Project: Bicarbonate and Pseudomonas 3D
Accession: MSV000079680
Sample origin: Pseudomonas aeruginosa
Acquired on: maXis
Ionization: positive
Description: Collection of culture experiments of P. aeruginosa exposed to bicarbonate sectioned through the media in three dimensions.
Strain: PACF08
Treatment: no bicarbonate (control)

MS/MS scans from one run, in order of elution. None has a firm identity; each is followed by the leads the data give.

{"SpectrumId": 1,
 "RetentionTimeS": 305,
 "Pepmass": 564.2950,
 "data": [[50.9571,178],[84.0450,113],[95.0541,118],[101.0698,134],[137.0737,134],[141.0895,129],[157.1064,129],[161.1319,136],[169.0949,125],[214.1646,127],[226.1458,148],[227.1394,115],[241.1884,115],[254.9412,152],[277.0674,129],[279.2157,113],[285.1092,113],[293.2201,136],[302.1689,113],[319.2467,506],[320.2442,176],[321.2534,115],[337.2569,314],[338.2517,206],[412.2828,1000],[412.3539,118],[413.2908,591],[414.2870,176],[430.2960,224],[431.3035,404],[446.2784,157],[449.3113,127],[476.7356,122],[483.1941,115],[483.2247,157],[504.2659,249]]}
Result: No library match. Formula: undetermined. Small ions: 161.1319 C12H17+, 101.0698 C4H9N2O+, 84.0450 C4H6NO+.

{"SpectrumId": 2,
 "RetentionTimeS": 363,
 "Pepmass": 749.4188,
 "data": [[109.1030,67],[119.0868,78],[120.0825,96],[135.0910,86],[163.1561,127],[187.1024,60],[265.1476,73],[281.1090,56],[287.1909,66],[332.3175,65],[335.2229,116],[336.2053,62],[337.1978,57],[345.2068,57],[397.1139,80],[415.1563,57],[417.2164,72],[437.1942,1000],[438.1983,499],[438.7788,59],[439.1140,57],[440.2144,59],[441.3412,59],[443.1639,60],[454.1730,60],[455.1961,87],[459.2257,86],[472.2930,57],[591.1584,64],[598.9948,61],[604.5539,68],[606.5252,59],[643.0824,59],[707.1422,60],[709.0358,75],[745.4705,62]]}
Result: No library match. Formula: undetermined. Small ions: 163.1561 C6H19N4O+, 135.0910 C8H11N2+.

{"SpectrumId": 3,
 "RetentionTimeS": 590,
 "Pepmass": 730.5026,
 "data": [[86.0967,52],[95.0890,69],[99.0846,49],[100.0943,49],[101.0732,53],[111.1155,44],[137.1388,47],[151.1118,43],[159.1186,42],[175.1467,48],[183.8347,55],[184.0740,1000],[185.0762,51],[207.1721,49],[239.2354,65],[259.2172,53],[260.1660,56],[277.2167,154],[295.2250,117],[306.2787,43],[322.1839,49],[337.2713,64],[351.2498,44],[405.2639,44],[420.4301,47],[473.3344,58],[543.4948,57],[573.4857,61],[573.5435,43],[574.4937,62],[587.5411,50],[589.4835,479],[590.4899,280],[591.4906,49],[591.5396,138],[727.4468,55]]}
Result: Ion formula probably C39H73NO9P+. Class: Glycerophospholipids. Estimated probability 0.88.
Peak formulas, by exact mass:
  86.0967 C5H12N+
  111.1155 C8H15+
  151.1118 C10H15O+
  175.1467 C13H19+
  239.2354 C16H31O+
  260.1660 C16H22NO2+
  277.2167 C18H29O2+
  295.2250 C18H31O3+
  306.2787 C20H36NO+
  337.2713 C21H37O3+
  351.2498 C21H35O4+
  405.2639 C24H37O5+
  543.4948 C33H67O5+ (C6H6NO4P lost)
  573.4857 C37H65O4+ (C2H8NO5P lost)
  574.4937 C33H69NO4P+ (C6H4O5 lost)
  589.4835 C37H65O5+ (C2H8NO4P lost)
  590.4899 C33H69NO5P+ (C6H4O4 lost)

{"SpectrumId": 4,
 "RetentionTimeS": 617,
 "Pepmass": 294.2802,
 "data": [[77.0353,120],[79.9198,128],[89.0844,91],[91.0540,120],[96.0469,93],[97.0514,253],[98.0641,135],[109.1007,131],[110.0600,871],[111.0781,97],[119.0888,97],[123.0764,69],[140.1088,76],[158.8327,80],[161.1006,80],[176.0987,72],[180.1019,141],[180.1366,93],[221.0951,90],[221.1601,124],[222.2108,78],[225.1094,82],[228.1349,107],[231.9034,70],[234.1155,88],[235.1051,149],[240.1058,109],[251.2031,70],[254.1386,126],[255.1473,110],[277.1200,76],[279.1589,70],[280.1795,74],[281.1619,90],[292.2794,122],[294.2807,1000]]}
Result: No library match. Tentative formulas, best first: C19H36NO+ 0.42. Small ions: 109.1007 C8H13+, 91.0540 C7H7+.
